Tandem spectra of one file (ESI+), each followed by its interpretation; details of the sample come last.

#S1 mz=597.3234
55.0546 : 7 [C4H7+] / 59.0496 : 1 / 67.0545 : 4 [C5H7+] / 69.0337 : 2 [C4H5O+] / 69.0701 : 2 [C5H9+] / 79.0544 : 6 [C6H7+] / 81.0337 : 1 / 81.0698 : 4 [C6H9+] / 83.0492 : 3 [C5H7O+] / 83.0857 : 8 [C6H11+] / 89.0596 : 5 [C4H9O2+] / 93.0698 : 2 / 95.0490 : 1 / 95.0855 : 2 / 97.1012 : 25 [C7H13+] / 107.0857 : 10 [C8H11+] / 109.1011 : 2 / 111.0807 : 2 / 125.0961 : 29 [C8H13O+] / 135.0804 : 2 [C9H11O+] / 143.1067 : 3 [C8H15O2+] / 153.0909 : 2 [C9H13O2+] / 171.1024 : 6 [C9H15O3+] / 183.0993 : 14 [C8H16NaO3+] / 189.1122 : 15 [C9H17O4+] / 199.1322 : 1 / 211.0944 : 34 [C9H16NaO4+] / 227.1281 : 25 [C12H19O4+] / 227.2001 : 2 [C14H27O2+] / 249.1093 : 5 [C12H18NaO4+] / 387.2369 : 5 / 409.2198 : 44 [C20H34NaO7+ loss of C9H16O4] / 409.2737 : 2 / 410.2220 : 6 / 437.2144 : 13 [C21H34NaO8+ loss of C8H16O3] / 597.3241 : 100 [C29H50NaO11+ precursor]
Result: Tentative composition C29H50NaO11+. RT 329 s.

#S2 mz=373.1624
55.0545 : 2 [C4H7+] / 57.0703 : 1 [C4H9+] / 67.0545 : 1 [C5H7+] / 69.0701 : 4 [C5H9+] / 71.0492 : 1 [C4H7O+] / 71.0858 : 2 [C5H11+] / 77.0708 : 1 / 77.9889 : 1 / 81.0699 : 4 [C6H9+] / 83.0856 : 7 [C6H11+] / 91.0542 : 2 [C7H7+] / 93.0698 : 6 [C7H9+] / 95.0492 : 2 [C6H7O+] / 95.0854 : 6 [C7H11+] / 97.1012 : 2 [C7H13+] / 99.0437 : 1 [C5H7O2+] / 105.0333 : 5 [C7H5O+] / 105.0696 : 2 [C8H9+] / 107.0855 : 1 [C8H11+] / 109.0646 : 2 [C7H9O+] / 109.1008 : 4 [C8H13+] / 111.0809 : 1 [C7H11O+] / 118.0495 : 2 / 121.1010 : 2 [C9H13+] / 125.0955 : 2 [C8H13O+] / 133.1006 : 1 [C10H13+] / 135.0793 : 2 / 135.1171 : 2 [C10H15+] / 145.1014 : 1 [C11H13+] / 149.0957 : 2 [C10H13O+] / 153.0527 : 2 [C6H10NaO3+] / 157.1008 : 1 [C12H13+] / 314.0357 : 1 / 373.1617 : 100 [C19H26NaO6+ precursor]
Result: Ion C19H26NaO6+, likely [M+Na]+ of C19H26O6; structure open. RT 329 s.

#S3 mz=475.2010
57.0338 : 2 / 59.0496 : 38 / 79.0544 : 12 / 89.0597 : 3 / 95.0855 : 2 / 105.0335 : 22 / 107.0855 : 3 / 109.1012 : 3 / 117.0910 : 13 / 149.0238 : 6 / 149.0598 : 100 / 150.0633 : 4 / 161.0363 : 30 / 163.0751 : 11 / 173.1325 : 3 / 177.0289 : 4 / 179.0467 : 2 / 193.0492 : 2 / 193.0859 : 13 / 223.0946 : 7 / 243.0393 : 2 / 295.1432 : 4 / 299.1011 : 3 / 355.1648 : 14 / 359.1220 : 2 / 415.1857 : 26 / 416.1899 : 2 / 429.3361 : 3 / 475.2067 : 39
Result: Low-mass fragments fit 79.0544 C6H7+, 59.0496 C3H7O+. RT 326 s.

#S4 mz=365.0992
55.0547 : 2 [C4H7+] / 57.0339 : 1 [C3H5O+] / 67.0546 : 2 [C5H7+] / 69.0701 : 2 [C5H9+] / 71.0857 : 4 [C5H11+] / 79.0542 : 1 [C6H7+] / 81.0700 : 4 [C6H9+] / 93.0698 : 4 [C7H9+] / 95.0491 : 2 [C6H7O+] / 95.0854 : 5 [C7H11+] / 99.0804 : 5 [C6H11O+] / 105.0334 : 5 [C7H5O+] / 107.0854 : 3 [C8H11+] / 109.0646 : 2 [C7H9O+] / 109.1012 : 4 [C8H13+] / 111.0804 : 2 [C7H11O+] / 121.1015 : 3 [C9H13+] / 125.0597 : 9 [C7H9O2+] / 125.0960 : 1 [C8H13O+] / 126.0631 : 4 / 131.0849 : 1 [C10H11+] / 145.1008 : 1 [C11H13+] / 151.1119 : 1 / 153.0547 : 1 [C8H9O3+] / 159.1168 : 2 [C12H15+] / 172.0690 : 1 / 193.1226 : 1 / 197.0119 : 2 / 249.1451 : 2 / 251.0314 : 6 [C13H8NaO4+ loss of C6H10O2] / 252.0353 : 6 / 273.1859 : 2 / 321.1093 : 6 [C18H18NaO4+ loss of CO2] / 347.2212 : 3 / 347.2589 : 1 / 365.0991 : 100 [C19H18NaO6+ precursor]
Result: Tentative composition C19H18NaO6+. This scan alone may not settle the call. RT 326 s.
Possible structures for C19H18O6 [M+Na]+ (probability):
  COc1cc(C(=O)C=Cc2ccc(C(=O)O)cc2)cc(OC)c1OC 13%
  2-[bis(4-methoxyphenyl)methylidene]butanedioic acid, COc1ccc(C(=C(CC(=O)O)C(=O)O)c2ccc(OC)cc2)cc1 6%
  COc1cc(OC)c(C(=O)C=Cc2cccc(C(=O)O)c2)c(OC)c1 4%
  none of these 77%

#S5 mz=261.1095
55.0546 : 2 [C4H7+] / 57.0702 : 3 [C4H9+] / 67.0546 : 4 [C5H7+ loss of C8H11NaO4] / 69.0701 : 3 [C5H9+ loss of C8H9NaO4] / 71.0858 : 3 [C5H11+ loss of C8H7NaO4] / 79.0543 : 3 [C6H7+ loss of C7H11NaO4] / 81.0701 : 5 [C6H9+ loss of C7H9NaO4] / 85.0648 : 1 [C5H9O+ loss of C8H9NaO3] / 91.0544 : 1 [C7H7+ loss of C6H11NaO4] / 93.0702 : 5 [C7H9+ loss of C6H9NaO4] / 95.0853 : 5 [C7H11+ loss of C6H7NaO4] / 105.0699 : 4 [C8H9+ loss of C5H9NaO4] / 107.0855 : 6 [C8H11+ loss of C5H7NaO4] / 109.1015 : 4 [C8H13+ loss of C5H5NaO4] / 119.0857 : 4 [C9H11+ loss of C4H7NaO4] / 121.1011 : 7 [C9H13+ loss of C4H5NaO4] / 131.0858 : 6 [C10H11+ loss of C3H7NaO4] / 133.1012 : 6 [C10H13+ loss of C3H5NaO4] / 135.0805 : 1 [C9H11O+ loss of C4H7NaO3] / 135.1165 : 4 [C10H15+ loss of C3H3NaO4] / 145.1014 : 5 [C11H13+ loss of C2H5NaO4] / 147.1166 : 4 [C11H15+ loss of C2H3NaO4] / 149.0958 : 2 [C10H13O+ loss of C3H5NaO3] / 149.1326 : 3 [C11H17+ loss of C2HNaO4] / 159.1171 : 4 [C12H15+ loss of CH3NaO4] / 161.1323 : 4 / 163.1484 : 2 / 173.1330 : 5 / 175.1117 : 3 [C12H15O+ loss of CH3NaO3] / 187.1480 : 3 / 201.1634 : 3 / 215.1799 : 1 / 243.1374 : 4 / 243.1741 : 2 / 243.2111 : 15 / 261.1095 : 100 [C13H18NaO4+ precursor]
Result: Ion C13H18NaO4+, likely [M+Na]+ of C13H18O4; structure open. RT 328 s.

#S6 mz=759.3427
67.0545 : 22 [C5H7+] / 79.0544 : 44 [C6H7+] / 81.0336 : 43 [C5H5O+] / 81.0699 : 20 [C6H9+] / 83.0492 : 45 [C5H7O+] / 89.0597 : 15 [C4H9O2+] / 91.0542 : 54 [C7H7+] / 93.0699 : 37 [C7H9+] / 95.0491 : 100 [C6H7O+] / 95.0855 : 14 [C7H11+] / 97.0648 : 16 [C6H9O+] / 105.0697 : 29 [C8H9+] / 107.0855 : 16 [C8H11+] / 109.0649 : 12 [C7H9O+] / 117.0700 : 32 [C9H9+] / 119.0854 : 22 [C9H11+] / 121.0644 : 18 [C8H9O+] / 123.0805 : 12 [C8H11O+] / 129.0699 : 28 [C10H9+] / 131.0855 : 33 [C10H11+] / 135.0803 : 12 [C9H11O+] / 141.0700 : 20 [C11H9+] / 143.0855 : 26 [C11H11+] / 145.1011 : 15 [C11H13+] / 155.0857 : 17 [C12H11+] / 157.1012 : 19 [C12H13+] / 167.0854 : 18 [C13H11+] / 169.1010 : 23 [C13H13+] / 179.0854 : 14 [C14H11+] / 181.1018 : 21 [C14H13+] / 193.1012 : 13 [C15H13+] / 195.1172 : 13 [C15H15+] / 221.1328 : 27 [C17H17+] / 237.1640 : 15 [C18H21+] / 279.1737 : 59 [C20H23O+] / 339.1948 : 38 [C22H27O3+]
Result: Tentative composition C36H55O17+. This ion alone may not settle the call. RT 326 s.

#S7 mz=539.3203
55.0547 : 20 [C4H7+] / 67.0546 : 22 [C5H7+] / 69.0339 : 7 [C4H5O+] / 69.0702 : 7 [C5H9+] / 79.0544 : 16 [C6H7+] / 81.0701 : 16 [C6H9+] / 83.0492 : 5 [C5H7O+] / 83.0856 : 19 [C6H11+] / 89.0598 : 8 [C4H9O2+] / 93.0699 : 10 [C7H9+] / 95.0854 : 6 [C7H11+] / 97.1012 : 81 [C7H13+] / 107.0855 : 30 [C8H11+] / 109.1013 : 11 [C8H13+] / 111.0804 : 4 [C7H11O+] / 123.0804 : 4 [C8H11O+] / 125.0961 : 100 [C8H13O+] / 126.0994 : 4 / 133.0859 : 5 [C6H13O3+] / 135.0805 : 10 [C9H11O+] / 143.1066 : 10 [C8H15O2+] / 153.0910 : 34 [C9H13O2+] / 171.1014 : 18 [C9H15O3+] / 179.1066 : 4 / 189.1122 : 98 [C9H17O4+] / 190.1159 : 5 / 227.1279 : 35 [C12H19O4+] / 245.1385 : 6 [C12H21O5+] / 259.1697 : 4 / 277.1800 : 7 [C17H25O3+] / 295.1901 : 4 [C17H27O4+] / 369.2284 : 9 [C20H33O6+ loss of C9H14O3] / 387.2383 : 5 [C20H35O7+ loss of C9H12O2] / 397.2226 : 4 [C21H33O7+ loss of C8H14O2] / 447.3484 : 4 / 539.3217 : 22 [C29H47O9+ precursor]
Result: Tentative composition C29H47O9+. This ion alone may not settle the call. RT 328 s.

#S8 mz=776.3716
55.0546 : 10 [C4H7+] / 67.0546 : 31 [C5H7+] / 71.0495 : 15 [C4H7O+] / 79.0544 : 43 [C6H7+] / 81.0336 : 60 [C5H5O+] / 81.0699 : 36 [C6H9+] / 83.0492 : 27 [C5H7O+] / 91.0542 : 56 [C7H7+] / 93.0700 : 54 [C7H9+] / 95.0491 : 77 [C6H7O+] / 95.0854 : 10 [C7H11+] / 97.0648 : 10 [C6H9O+] / 105.0698 : 42 [C8H9+] / 107.0492 : 20 [C7H7O+] / 107.0853 : 19 [C8H11+] / 109.0649 : 17 [C7H9O+] / 117.0700 : 31 [C9H9+] / 119.0854 : 24 [C9H11+] / 129.0697 : 27 [C10H9+] / 131.0854 : 54 [C10H11+] / 141.0704 : 16 [C11H9+] / 143.0854 : 18 [C11H11+] / 145.1010 : 10 [C11H13+] / 147.0802 : 19 [C10H11O+] / 155.0856 : 23 [C12H11+] / 157.1012 : 22 [C12H13+] / 167.0859 : 11 [C13H11+] / 169.1015 : 25 [C13H13+] / 181.1017 : 23 [C14H13+] / 184.0733 : 18 [C9H12O4+•] / 195.1168 : 31 [C15H15+] / 199.1122 : 18 [C14H15O+] / 219.1172 : 10 [C17H15+] / 221.1329 : 20 [C17H17+] / 279.1741 : 100 [C20H23O+] / 339.1964 : 64 [C22H27O3+]
Result: Ion C36H58NO17+, likely [M+NH4]+ of C36H54O17; structure open. RT 327 s.

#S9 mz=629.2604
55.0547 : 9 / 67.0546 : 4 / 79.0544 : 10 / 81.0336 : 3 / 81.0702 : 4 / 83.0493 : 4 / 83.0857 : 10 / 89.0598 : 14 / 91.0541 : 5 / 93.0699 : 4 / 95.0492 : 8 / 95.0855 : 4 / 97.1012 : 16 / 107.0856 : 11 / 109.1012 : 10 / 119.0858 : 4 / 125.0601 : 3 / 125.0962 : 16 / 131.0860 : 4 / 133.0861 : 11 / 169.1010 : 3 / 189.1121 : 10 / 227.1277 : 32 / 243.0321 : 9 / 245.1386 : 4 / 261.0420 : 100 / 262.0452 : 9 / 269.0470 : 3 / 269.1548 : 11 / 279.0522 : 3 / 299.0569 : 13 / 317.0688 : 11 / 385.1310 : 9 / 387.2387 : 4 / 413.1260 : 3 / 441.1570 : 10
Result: Low-mass fragments fit 133.0861 C6H13O3+, 125.0962 C8H13O+, 109.1012 C8H13+, 107.0856 C8H11+, 97.1012 C7H13+, 95.0492 C6H7O+, 89.0598 C4H9O2+, 83.0857 C6H11+, 79.0544 C6H7+, 55.0547 C4H7+. RT 330 s.

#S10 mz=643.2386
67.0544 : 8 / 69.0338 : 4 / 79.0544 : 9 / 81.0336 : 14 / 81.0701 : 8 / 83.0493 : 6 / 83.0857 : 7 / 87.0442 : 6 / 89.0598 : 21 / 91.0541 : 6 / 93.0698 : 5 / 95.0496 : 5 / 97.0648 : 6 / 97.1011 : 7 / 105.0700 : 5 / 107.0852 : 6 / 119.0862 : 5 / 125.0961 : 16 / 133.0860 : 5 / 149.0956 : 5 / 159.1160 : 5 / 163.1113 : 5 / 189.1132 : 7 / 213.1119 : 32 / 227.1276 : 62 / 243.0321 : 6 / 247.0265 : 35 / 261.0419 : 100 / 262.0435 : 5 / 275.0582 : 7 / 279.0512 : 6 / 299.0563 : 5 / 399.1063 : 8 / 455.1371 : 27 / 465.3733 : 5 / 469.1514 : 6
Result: Low-mass fragments fit 133.0860 C6H13O3+, 125.0961 C8H13O+, 107.0852 C8H11+, 97.1011 C7H13+, 97.0648 C6H9O+, 91.0541 C7H7+, 89.0598 C4H9O2+, 87.0442 C4H7O2+, 83.0857 C6H11+, 83.0493 C5H7O+, 81.0701 C6H9+, 81.0336 C5H5O+, 79.0544 C6H7+, 67.0544 C5H7+. RT 325 s.

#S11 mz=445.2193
57.0704 : 6 [C4H9+] / 66.0664 : 4 / 69.0701 : 7 [C5H9+] / 71.0495 : 6 [C4H7O+] / 71.0857 : 7 [C5H11+] / 79.0543 : 5 [C6H7+] / 81.0700 : 20 [C6H9+] / 83.0495 : 5 [C5H7O+] / 83.0856 : 6 [C6H11+] / 91.0540 : 6 [C7H7+] / 93.0700 : 7 [C7H9+] / 95.0856 : 28 [C7H11+] / 99.0800 : 7 [C6H11O+] / 102.8601 : 4 / 105.0336 : 9 [C7H5O+] / 107.0856 : 21 [C8H11+] / 109.0650 : 8 [C7H9O+] / 109.1012 : 11 [C8H13+] / 119.0860 : 11 [C9H11+] / 121.1012 : 11 [C9H13+] / 125.0962 : 28 [C8H13O+] / 127.1127 : 4 [C8H15O+] / 133.1019 : 11 [C10H13+] / 135.0806 : 5 [C9H11O+] / 135.1163 : 8 [C10H15+] / 145.1019 : 6 [C11H13+] / 149.0601 : 19 [C9H9O2+] / 149.0955 : 10 [C10H13O+] / 149.1332 : 8 [C11H17+] / 173.1327 : 11 [C13H17+] / 175.1121 : 7 [C12H15O+] / 185.1328 : 5 [C14H17+] / 189.1293 : 5 / 201.1642 : 5 [C15H21+] / 261.1091 : 50 [C13H18NaO4+ loss of C10H16O3] / 445.2213 : 100 [C23H34NaO7+ precursor]
Result: Tentative composition C23H34NaO7+. RT 328 s.

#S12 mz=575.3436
55.0547 : 14 [C4H7+] / 67.0545 : 11 [C5H7+] / 69.0338 : 6 [C4H5O+] / 69.0701 : 3 / 79.0544 : 9 [C6H7+] / 81.0701 : 7 [C6H9+] / 83.0492 : 3 / 83.0857 : 20 [C6H11+] / 93.0698 : 5 [C7H9+] / 97.1012 : 68 [C7H13+] / 98.1045 : 3 / 107.0855 : 18 [C8H11+] / 109.1010 : 3 / 111.0803 : 4 / 125.0961 : 100 [C8H13O+] / 126.0995 : 4 / 135.0804 : 8 [C9H11O+] / 143.1067 : 10 [C8H15O2+] / 153.0909 : 16 [C9H13O2+] / 171.1016 : 18 [C9H15O3+] / 189.1122 : 87 [C9H17O4+] / 190.1158 : 5 / 199.1327 : 4 [C11H19O3+] / 227.1279 : 70 [C12H19O4+] / 228.1314 : 4 / 245.1382 : 17 [C12H21O5+] / 277.1796 : 3 / 369.2274 : 25 [C20H33O6+] / 370.2304 : 3 / 387.2379 : 29 [C20H35O7+ loss of C9H16O4] / 388.2408 : 3 / 397.2215 : 7 [C21H33O7+ loss of C8H18O4] / 415.2329 : 17 [C21H35O8+ loss of C8H16O3] / 447.3472 : 4 / 539.3184 : 6 / 557.3358 : 5
Result: Tentative composition C29H51O11+. RT 328 s.

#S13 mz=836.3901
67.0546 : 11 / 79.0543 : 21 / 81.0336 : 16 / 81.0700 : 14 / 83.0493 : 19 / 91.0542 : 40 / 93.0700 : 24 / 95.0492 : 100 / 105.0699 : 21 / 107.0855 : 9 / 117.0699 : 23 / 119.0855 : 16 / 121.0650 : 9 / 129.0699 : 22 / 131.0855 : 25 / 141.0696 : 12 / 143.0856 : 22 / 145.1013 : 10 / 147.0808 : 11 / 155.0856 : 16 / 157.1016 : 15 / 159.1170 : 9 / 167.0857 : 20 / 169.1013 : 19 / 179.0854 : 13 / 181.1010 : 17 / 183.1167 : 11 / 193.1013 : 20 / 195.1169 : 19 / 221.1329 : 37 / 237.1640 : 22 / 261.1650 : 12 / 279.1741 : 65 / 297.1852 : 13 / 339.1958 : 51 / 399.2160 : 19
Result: Low-mass fragments fit 169.1013 C13H13+, 159.1170 C12H15+, 157.1016 C12H13+, 155.0856 C12H11+, 145.1013 C11H13+, 143.0856 C11H11+, 141.0696 C11H9+, 131.0855 C10H11+, 129.0699 C10H9+, 121.0650 C8H9O+, 119.0855 C9H11+, 117.0699 C9H9+, 107.0855 C8H11+, 105.0699 C8H9+, 95.0492 C6H7O+, 93.0700 C7H9+, 91.0542 C7H7+, 83.0493 C5H7O+, 81.0700 C6H9+, 81.0336 C5H5O+, 79.0543 C6H7+, 67.0546 C5H7+. RT 326 s.

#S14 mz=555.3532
55.0547 : 29 [C4H7+] / 67.0546 : 49 [C5H7+] / 69.0702 : 20 [C5H9+] / 71.0858 : 25 [C5H11+] / 79.0544 : 35 [C6H7+] / 81.0337 : 21 [C5H5O+] / 81.0700 : 36 [C6H9+] / 83.0493 : 15 [C5H7O+] / 83.0856 : 39 [C6H11+] / 89.0597 : 21 [C4H9O2+] / 91.0543 : 30 [C7H7+] / 93.0700 : 26 [C7H9+] / 95.0491 : 25 [C6H7O+] / 95.0857 : 33 [C7H11+] / 97.1012 : 81 [C7H13+] / 99.0805 : 18 [C6H11O+] / 105.0698 : 19 [C8H9+] / 107.0856 : 50 [C8H11+] / 109.1015 : 32 [C8H13+] / 117.0698 : 39 [C9H9+] / 119.0857 : 21 [C9H11+] / 125.0962 : 100 [C8H13O+] / 131.0855 : 63 [C10H11+] / 133.1008 : 15 [C10H13+] / 135.0805 : 20 [C9H11O+] / 145.1013 : 42 [C11H13+] / 173.1323 : 90 [C13H17+] / 189.1119 : 57 [C9H17O4+] / 193.1227 : 17 [C12H17O2+] / 227.1278 : 61 [C12H19O4+] / 245.1387 : 22 [C12H21O5+] / 275.2001 : 21 [C18H27O2+] / 293.2108 : 73 [C18H29O3+] / 349.1472 : 17 / 435.1987 : 18 / 495.2214 : 32
Result: Tentative composition C30H51O9+. RT 327 s.

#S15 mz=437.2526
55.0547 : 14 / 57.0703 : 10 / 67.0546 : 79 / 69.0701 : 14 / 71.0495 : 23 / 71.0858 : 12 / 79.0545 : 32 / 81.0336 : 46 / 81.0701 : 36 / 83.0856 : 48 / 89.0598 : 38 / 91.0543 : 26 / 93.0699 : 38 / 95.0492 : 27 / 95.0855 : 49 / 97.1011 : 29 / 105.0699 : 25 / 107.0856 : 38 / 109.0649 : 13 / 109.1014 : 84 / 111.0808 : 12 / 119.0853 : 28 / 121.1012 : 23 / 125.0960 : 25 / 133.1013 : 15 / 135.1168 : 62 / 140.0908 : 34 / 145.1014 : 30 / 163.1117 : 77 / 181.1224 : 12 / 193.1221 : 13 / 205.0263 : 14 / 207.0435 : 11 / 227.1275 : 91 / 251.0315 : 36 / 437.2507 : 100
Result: Formula candidates: C24H37O7+ 0.81. If C24H37O7+: assigned ions: 227.1275 C12H19O4+, 193.1221 C12H17O2+, 181.1224 C11H17O2+, 163.1117 C11H15O+, 145.1014 C11H13+, 135.1168 C10H15+, 133.1013 C10H13+, 125.0960 C8H13O+, 121.1012 C9H13+, 119.0853 C9H11+, 111.0808 C7H11O+, 109.1014 C8H13+, 109.0649 C7H9O+, 107.0856 C8H11+, 105.0699 C8H9+, 97.1011 C7H13+, 95.0855 C7H11+, 95.0492 C6H7O+, 93.0699 C7H9+, 91.0543 C7H7+, 83.0856 C6H11+, 81.0701 C6H9+, 81.0336 C5H5O+, 79.0545 C6H7+, 71.0858 C5H11+, 71.0495 C4H7O+, 69.0701 C5H9+, 67.0546 C5H7+, 57.0703 C4H9+, 55.0547 C4H7+. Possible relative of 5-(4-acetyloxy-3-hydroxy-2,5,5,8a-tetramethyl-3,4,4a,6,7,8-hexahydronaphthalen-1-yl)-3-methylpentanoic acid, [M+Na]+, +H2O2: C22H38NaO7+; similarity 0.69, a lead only. RT 329 s.

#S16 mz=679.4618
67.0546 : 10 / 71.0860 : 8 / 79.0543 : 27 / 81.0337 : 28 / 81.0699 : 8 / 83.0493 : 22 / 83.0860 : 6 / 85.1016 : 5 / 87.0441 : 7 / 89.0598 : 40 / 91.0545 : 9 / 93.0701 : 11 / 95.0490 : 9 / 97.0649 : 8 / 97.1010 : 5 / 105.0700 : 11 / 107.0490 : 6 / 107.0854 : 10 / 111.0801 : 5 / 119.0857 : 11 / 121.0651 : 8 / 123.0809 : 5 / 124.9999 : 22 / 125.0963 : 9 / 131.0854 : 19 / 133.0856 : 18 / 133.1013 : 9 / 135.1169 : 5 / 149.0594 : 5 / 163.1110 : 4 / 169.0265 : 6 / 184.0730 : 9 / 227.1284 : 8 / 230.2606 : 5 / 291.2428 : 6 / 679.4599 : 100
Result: Formula candidates: C35H67O12+ 0.63. If right, neutral C35H66O12, [M+H]+. If C35H67O12+: main product ions: 227.1284 C12H19O4+, 163.1110 C11H15O+, 149.0594 C9H9O2+, 135.1169 C10H15+, 133.1013 C10H13+, 133.0856 C6H13O3+, 131.0854 C10H11+, 125.0963 C8H13O+, 123.0809 C8H11O+, 121.0651 C8H9O+, 119.0857 C9H11+, 111.0801 C7H11O+, 107.0854 C8H11+, 107.0490 C7H7O+, 105.0700 C8H9+, 97.1010 C7H13+, 97.0649 C6H9O+, 95.0490 C6H7O+, 93.0701 C7H9+, 91.0545 C7H7+, 89.0598 C4H9O2+, 87.0441 C4H7O2+, 85.1016 C6H13+, 83.0860 C6H11+, 83.0493 C5H7O+, 81.0699 C6H9+, 81.0337 C5H5O+, 79.0543 C6H7+, 71.0860 C5H11+, 67.0546 C5H7+. RT 328 s.

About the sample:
Acquired on: Q Exactive
Method: C18 RP-UHPLC Q Exactive positive
Run type: blank
Data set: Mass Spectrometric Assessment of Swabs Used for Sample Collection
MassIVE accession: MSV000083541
